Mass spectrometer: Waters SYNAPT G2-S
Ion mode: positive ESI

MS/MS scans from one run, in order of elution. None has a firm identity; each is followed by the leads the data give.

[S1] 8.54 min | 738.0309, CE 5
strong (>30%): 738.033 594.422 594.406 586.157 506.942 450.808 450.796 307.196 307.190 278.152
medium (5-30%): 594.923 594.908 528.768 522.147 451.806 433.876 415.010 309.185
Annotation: Likely multiply charged ion. This ion alone may not settle the call. (p = 0.90) The spectrum may be mixed.

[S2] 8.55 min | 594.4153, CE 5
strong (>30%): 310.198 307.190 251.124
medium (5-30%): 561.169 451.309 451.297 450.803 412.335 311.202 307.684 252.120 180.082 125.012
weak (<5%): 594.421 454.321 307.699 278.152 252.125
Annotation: Likely multiply charged ion. This ion alone may not settle the call. (p = 0.90) The spectrum may be mixed.

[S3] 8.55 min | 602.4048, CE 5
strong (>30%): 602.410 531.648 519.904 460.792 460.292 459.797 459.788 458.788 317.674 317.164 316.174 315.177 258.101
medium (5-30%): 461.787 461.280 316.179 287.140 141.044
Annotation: Likely multiply charged ion. This ion alone may not settle the call. (p = 0.90) The spectrum may be mixed.

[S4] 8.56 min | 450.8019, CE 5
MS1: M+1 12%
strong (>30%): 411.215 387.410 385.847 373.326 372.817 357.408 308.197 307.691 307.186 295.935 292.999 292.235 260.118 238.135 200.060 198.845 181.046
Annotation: Likely multiply charged ion. This ion alone may not settle the call. (p = 0.90)

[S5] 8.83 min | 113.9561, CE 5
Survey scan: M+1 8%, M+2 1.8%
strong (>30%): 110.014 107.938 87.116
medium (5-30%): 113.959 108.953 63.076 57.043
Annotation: No formula scored well. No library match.

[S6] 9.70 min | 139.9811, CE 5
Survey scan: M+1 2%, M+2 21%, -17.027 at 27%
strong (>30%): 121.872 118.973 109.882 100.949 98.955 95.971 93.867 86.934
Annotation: Likely inorganic or metal-containing ion. This scan alone may not settle the call. (p = 0.75)

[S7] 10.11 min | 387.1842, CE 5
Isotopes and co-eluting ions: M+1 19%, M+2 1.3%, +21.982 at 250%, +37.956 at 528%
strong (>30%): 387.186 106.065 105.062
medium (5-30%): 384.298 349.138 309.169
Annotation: Formula candidates: C20H27N4O2S+, score 0.10. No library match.

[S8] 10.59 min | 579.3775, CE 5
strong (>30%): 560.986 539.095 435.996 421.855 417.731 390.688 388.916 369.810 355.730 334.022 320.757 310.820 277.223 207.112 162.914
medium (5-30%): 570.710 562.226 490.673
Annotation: Likely multiply charged ion. This ion alone may not settle the call. (p = 0.90)

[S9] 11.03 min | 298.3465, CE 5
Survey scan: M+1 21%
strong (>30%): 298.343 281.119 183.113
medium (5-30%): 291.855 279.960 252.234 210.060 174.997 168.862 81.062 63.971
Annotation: Best ion formula, uncertain: C20H44N+. Some main peaks are unassigned, so the spectrum may be mixed.

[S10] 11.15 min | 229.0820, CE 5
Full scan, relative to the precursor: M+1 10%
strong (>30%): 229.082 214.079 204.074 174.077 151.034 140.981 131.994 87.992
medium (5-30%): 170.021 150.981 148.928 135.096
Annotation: Neutral losses: C6H6 to 151.034. Formula candidates: C9H13N2O5+, score 0.88. If right, neutral C9H12N2O5, [M+H]+. Under C9H13N2O5+: fragments: 174.077 C7H12NO4+, 151.034 C3H7N2O5+, 131.994 C3H2NO5+. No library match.

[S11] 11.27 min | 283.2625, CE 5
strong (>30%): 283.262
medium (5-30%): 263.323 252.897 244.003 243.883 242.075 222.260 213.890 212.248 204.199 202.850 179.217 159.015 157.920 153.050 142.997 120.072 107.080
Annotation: Best ion formula, uncertain: C18H35O2+. Possibly formed in the source.

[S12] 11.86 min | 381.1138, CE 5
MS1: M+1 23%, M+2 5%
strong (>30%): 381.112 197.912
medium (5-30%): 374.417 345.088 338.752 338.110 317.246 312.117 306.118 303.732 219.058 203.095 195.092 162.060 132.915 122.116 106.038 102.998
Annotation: Neutral losses: HNCO to 338.110, C6H10O5 to 219.058. No formula scored well. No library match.

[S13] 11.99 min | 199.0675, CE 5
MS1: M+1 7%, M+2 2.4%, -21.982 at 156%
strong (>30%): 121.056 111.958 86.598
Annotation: Best ion formula, uncertain: C13H12P+. Possibly formed in the source. Some main peaks are unassigned, so the spectrum may be mixed.

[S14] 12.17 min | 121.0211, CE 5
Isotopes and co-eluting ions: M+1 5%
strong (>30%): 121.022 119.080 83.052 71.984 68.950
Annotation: Best ion formula, uncertain: C7H6P+. Possibly formed in the source. Some main peaks are unassigned, so the spectrum may be mixed.

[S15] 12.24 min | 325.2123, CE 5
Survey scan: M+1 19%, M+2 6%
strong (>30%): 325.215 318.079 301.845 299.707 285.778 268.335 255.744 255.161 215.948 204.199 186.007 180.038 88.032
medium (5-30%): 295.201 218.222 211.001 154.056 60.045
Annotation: Neutral losses: CH2O to 295.201. No formula scored well. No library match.
